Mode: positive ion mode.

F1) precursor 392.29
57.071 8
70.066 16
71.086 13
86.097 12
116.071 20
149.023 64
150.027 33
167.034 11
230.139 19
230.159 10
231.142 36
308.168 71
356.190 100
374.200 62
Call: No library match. No formula scored well. Retention time: 1.5 min.

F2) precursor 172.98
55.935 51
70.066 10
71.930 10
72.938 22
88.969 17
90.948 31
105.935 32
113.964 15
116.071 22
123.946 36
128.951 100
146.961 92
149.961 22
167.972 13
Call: Likely inorganic or metal-containing ion. Retention time: 1.5 min.

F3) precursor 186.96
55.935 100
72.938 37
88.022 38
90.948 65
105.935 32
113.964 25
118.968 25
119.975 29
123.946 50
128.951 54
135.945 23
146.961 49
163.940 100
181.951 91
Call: Likely inorganic or metal-containing ion. Retention time: 1.6 min.

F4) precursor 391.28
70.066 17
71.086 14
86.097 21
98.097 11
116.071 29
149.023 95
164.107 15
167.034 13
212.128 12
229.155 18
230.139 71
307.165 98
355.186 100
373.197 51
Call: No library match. No formula scored well. Retention time: 1.6 min.

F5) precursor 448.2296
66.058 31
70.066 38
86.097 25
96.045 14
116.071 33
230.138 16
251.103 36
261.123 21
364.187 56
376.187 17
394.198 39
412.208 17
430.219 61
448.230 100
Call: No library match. No formula scored well. Retention time: 1.6 min.

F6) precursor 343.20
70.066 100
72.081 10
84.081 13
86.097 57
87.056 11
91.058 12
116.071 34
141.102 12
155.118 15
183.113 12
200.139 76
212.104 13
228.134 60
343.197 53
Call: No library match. No formula scored well. Retention time: 1.6 min.

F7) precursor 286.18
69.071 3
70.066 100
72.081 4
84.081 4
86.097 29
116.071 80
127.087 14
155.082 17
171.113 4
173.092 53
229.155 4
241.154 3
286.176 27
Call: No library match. No formula scored well. Retention time: 1.6 min.

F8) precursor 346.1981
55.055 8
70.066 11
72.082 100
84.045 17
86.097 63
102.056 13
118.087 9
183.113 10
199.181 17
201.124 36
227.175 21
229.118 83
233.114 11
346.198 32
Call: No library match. No formula scored well. Retention time: 1.6 min.

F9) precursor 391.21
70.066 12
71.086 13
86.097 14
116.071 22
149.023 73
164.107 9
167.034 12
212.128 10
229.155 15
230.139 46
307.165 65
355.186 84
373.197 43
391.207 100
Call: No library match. No formula scored well. Retention time: 1.6 min.

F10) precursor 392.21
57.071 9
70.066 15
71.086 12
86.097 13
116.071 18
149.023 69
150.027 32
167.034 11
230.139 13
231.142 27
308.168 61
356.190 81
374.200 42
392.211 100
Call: Best ion formula, uncertain: C17H31N2O8+. What was isolated is the M+1 isotope of that ion. Retention time: 1.6 min.

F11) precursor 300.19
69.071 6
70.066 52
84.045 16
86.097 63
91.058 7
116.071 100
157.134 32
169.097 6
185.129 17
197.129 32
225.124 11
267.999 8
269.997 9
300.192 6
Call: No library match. No formula scored well. Retention time: 1.6 min.

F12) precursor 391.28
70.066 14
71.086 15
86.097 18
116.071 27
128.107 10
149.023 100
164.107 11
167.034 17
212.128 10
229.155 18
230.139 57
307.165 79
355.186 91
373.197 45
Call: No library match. No formula scored well. Retention time: 1.6 min.

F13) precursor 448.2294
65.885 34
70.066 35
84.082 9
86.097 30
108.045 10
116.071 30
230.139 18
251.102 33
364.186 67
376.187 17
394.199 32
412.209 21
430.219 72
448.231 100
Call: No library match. No formula scored well. Retention time: 1.6 min.

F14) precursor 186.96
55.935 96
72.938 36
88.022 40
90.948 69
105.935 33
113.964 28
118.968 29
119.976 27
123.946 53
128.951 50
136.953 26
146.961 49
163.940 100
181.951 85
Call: Likely inorganic or metal-containing ion. Retention time: 1.6 min.

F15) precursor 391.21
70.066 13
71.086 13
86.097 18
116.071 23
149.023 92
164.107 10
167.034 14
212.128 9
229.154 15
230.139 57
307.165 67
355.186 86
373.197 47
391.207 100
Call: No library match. No formula scored well. Retention time: 1.6 min.

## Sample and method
Organism: Pestalotiopsis
Mass spectrometer: Q Exactive Plus
Preparation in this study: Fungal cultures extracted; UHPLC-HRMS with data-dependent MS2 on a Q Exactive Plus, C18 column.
Method: UHPLC-HRMS ddMS2 C18 Q Exactive Plus
Project: environmental fungi dataset 01
Keywords: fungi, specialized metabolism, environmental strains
